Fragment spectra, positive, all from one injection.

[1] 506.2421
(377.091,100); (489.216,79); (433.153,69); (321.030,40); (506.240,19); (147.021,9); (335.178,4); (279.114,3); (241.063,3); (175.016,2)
Ion C23H42NO7P2+, likely [M+NH4]+ of C23H38O7P2; structure open. Retention 130 s.
Structure candidates for C23H38O7P2 [M+NH4]+, most likely first: CC(C)(C)c1cc(C(C)(C)C)c(OP2OCC3(CO2)COP(=O)(O)OC3)c(C(C)(C)C)c1 (in silico), p=0.18 | other, p=0.82
Fragment ions: 147.021 C5H8O3P+ | 321.030 C11H15O7P2+ (loss of C12H27N) | 377.091 C15H23O7P2+ (loss of C8H19N) | 433.153 C19H31O7P2+ (loss of C4H11N) | 489.216 C23H39O7P2+ (loss of NH3) | 506.240 precursor

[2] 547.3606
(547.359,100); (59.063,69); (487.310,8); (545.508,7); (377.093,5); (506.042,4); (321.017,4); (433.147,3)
Ion formula probably C27H56KO8+. This ion alone may not settle the call. Retention 130 s.

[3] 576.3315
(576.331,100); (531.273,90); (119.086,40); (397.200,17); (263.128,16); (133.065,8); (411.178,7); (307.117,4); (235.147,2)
Neutral losses: C2H7N to 531.273. Small ions: 119.086 C9H11+. Ranked ion formulas (unconfirmed): C35H46NO6+ 0.18. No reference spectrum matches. Retention 130 s.

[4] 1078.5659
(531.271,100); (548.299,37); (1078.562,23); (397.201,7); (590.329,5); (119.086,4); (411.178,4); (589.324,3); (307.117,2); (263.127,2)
Ion formula probably C66H80NO12+. This ion alone may not settle the call. Much of the strong signal is not assigned to this ion. Retention 131 s.

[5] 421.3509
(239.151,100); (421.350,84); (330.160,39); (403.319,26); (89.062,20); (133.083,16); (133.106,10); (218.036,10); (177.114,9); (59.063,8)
Ion formula probably C23H49O6+. Retention 131 s.

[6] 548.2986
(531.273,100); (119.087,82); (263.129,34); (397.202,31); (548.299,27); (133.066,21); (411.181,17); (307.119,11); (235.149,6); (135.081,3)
Ion C33H42NO6+, likely [M+NH4]+ of C33H38O6; structure open. Retention 132 s.
Fragment ions: 119.087 C9H11+ | 133.066 C9H9O+ | 235.149 C18H19+ | 263.129 C15H19O4+ | 307.119 C16H19O6+ | 397.202 C24H29O5+ (loss of C9H13NO) | 411.181 C24H27O6+ (loss of C9H15N) | 531.273 C33H39O6+ (loss of NH3) | 548.299 precursor

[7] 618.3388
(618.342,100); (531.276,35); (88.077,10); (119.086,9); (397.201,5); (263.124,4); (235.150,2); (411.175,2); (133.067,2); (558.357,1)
Small ions: 119.086 C9H11+, 88.077 C4H10NO+. No confident formula. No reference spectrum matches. Retention 133 s.

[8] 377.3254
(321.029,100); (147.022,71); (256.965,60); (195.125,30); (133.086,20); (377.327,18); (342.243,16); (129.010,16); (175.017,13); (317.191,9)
Ion formula probably C21H45O5+. Retention 134 s.

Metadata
Species: Homo sapiens
Clinical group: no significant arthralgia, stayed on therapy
Method: positive mode
Material: serum
Time: 3 months
Treatment: aromatase inhibitor therapy
Dataset: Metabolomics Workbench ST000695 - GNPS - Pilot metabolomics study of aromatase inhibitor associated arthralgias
